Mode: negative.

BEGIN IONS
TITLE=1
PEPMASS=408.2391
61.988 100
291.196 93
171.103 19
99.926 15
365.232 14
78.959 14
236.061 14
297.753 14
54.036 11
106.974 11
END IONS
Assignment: Ion formula probably C22H34NO6-. CE 27.5.
Peaks: 291.196 C18H27O3- | 171.103 C9H15O3-

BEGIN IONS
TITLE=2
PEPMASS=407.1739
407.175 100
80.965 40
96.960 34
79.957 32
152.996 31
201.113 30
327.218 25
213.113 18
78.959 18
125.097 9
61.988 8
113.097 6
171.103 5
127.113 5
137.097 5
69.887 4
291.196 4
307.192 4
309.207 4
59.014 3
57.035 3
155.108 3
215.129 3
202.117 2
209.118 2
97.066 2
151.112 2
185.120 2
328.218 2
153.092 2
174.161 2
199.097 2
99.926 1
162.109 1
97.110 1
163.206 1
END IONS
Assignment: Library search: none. Ranked ion formulas (unconfirmed): C18H31O8S- (76% of fragment height). Precursor loses SO3 to 327.218. Small ions: 171.103 C9H15O3-, 155.108 C9H15O2-, 137.097 C9H13O-, 127.113 C8H15O-, 125.097 C8H13O-, 113.097 C7H13O-, 59.014 C2H3O2-, 57.035 C3H5O-. CE 27.5.

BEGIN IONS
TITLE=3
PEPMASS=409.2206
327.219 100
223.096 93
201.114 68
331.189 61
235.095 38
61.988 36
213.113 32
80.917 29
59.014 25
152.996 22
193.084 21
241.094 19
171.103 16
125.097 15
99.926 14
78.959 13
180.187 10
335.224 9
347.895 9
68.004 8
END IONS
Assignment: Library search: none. No confident formula. Small ions: 171.103 C9H15O3-, 125.097 C8H13O-, 59.014 C2H3O2-. CE 27.5.

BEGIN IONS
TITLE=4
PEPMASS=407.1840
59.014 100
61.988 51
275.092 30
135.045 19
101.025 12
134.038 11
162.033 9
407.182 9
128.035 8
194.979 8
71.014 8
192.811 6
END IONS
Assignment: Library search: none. No confident formula. Small ions: 101.025 C4H5O3-, 71.014 C3H3O2-, 59.014 C2H3O2-. CE 27.5.

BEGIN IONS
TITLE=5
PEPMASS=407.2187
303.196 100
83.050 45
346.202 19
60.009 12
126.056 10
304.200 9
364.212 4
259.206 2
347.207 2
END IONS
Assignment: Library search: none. Ranked ion formulas (unconfirmed): C21H31N2O6- (73% of fragment height). If right, neutral C21H32N2O6, [M-H]-. Under C21H31N2O6-: fragments: 303.196 C19H27O3-, 126.056 C6H8NO2-, 83.050 C5H7O-, 60.009 CH2NO2-. CE 27.5.

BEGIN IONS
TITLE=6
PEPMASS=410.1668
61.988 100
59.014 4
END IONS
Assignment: Ion formula probably C16H28NO11-. CE 27.5.
Peaks: 59.014 C2H3O2-

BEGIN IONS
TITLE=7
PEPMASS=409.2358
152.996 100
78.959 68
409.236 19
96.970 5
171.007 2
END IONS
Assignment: Probably LPA 16:0, C19H39O7P, as [M-H]-. CE 27.5.
Peaks: 409.236 C19H38O7P- (precursor) | 152.996 C3H6O5P- | 96.970 H2O4P- | 78.959 O3P-

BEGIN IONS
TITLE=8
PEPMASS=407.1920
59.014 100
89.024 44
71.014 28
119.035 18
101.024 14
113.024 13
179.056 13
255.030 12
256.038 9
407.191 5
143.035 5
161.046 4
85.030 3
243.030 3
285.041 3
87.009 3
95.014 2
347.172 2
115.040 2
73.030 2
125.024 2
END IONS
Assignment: Ion C18H31O10-, likely [M-H]- of C18H32O10; structure open. CE 27.5.
Peaks: 407.191 C18H31O10- (precursor) | 179.056 C6H11O6- | 161.046 C6H9O5- | 143.035 C6H7O4- | 119.035 C4H7O4- | 113.024 C5H5O3- | 101.024 C4H5O3- | 89.024 C3H5O3- | 71.014 C3H3O2- | 59.014 C2H3O2-

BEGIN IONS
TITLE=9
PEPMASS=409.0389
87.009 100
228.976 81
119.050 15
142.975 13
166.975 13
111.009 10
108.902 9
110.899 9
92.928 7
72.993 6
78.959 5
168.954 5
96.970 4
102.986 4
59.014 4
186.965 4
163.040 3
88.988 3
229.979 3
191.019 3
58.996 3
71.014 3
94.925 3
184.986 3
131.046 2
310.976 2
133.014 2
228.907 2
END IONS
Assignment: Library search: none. Ranked ion formulas (unconfirmed): C10H18O15P- (78% of fragment height). If right, neutral C10H19O15P, [M-H]-. Under C10H18O15P-: fragments: 228.976 C4H6O9P-, 168.954 C2H2O7P-, 166.975 C3H4O6P-, 142.975 CH4O6P-, 119.050 C8H7O-, 111.009 C5H3O3-, 96.970 H2O4P-, 87.009 C3H3O3-, 78.959 O3P-, 72.993 C2HO3-, 59.014 C2H3O2-. Precursor loses C6H12O6 to 228.976. CE 27.5.

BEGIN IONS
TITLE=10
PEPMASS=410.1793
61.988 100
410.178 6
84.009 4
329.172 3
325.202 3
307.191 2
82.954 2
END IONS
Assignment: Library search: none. No confident formula. CE 27.5.

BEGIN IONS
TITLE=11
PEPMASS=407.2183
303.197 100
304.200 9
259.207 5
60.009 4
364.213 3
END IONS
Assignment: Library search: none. Ranked ion formulas (unconfirmed): C21H31N2O6- (96% of fragment height). CE 27.5.

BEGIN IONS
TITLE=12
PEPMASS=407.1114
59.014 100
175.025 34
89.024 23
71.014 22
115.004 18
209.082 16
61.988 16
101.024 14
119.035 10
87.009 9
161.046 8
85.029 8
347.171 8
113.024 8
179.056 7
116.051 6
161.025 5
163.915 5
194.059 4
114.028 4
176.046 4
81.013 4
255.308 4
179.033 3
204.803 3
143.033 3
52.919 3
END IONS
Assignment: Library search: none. No confident formula. Small ions: 161.046 C6H9O5-, 119.035 C4H7O4-, 116.051 C8H6N-, 115.004 C4H3O4-, 113.024 C5H5O3-, 101.024 C4H5O3-, 89.024 C3H5O3-, 87.009 C3H3O3-, 85.029 C4H5O2-, 71.014 C3H3O2-, 59.014 C2H3O2-. Often a marker: 89.024 (lactate); isomers are possible. CE 27.5.

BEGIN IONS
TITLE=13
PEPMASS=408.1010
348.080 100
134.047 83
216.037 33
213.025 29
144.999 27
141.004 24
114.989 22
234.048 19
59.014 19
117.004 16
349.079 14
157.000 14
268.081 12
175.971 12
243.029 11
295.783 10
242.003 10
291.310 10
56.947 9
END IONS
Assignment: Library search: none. Ranked ion formulas (unconfirmed): C12H18N5O11- (75% of fragment height). Precursor loses C2H4O2 to 348.080. Small ions: 134.047 C5H4N5-, 59.014 C2H3O2-. Often a marker: 134.047 (deprotonated adenine); isomers are possible. CE 27.5.

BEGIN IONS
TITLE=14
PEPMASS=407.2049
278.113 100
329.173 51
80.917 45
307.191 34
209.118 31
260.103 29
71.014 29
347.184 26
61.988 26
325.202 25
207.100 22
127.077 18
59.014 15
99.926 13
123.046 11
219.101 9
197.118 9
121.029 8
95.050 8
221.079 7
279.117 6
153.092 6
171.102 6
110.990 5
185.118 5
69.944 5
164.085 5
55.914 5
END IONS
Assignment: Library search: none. No confident formula. Precursor loses C2H4O2 to 347.184. Small ions: 127.077 C7H11O2-, 123.046 C7H7O2-, 121.029 C7H5O2-, 95.050 C6H7O-, 71.014 C3H3O2-, 59.014 C2H3O2-. CE 27.5.

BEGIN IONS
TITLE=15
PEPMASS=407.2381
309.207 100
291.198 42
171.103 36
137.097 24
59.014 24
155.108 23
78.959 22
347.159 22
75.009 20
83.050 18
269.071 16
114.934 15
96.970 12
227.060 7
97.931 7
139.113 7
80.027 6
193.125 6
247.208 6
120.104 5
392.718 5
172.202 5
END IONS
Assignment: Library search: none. No confident formula. Small ions: 171.103 C9H15O3-, 155.108 C9H15O2-, 139.113 C9H15O-, 137.097 C9H13O-, 83.050 C5H7O-, 75.009 C2H3O3-, 59.014 C2H3O2-. CE 27.5.

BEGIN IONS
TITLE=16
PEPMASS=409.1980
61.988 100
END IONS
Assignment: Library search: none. Ranked ion formulas (unconfirmed): C20H29N2O7- (79% of fragment height). CE 27.5.

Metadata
Study organism: Sagittaria trifolia
MS platform: Q Exactive
Title: Reference metabolome of Sagittaria trifolia, several tissues, redundant spectra removed
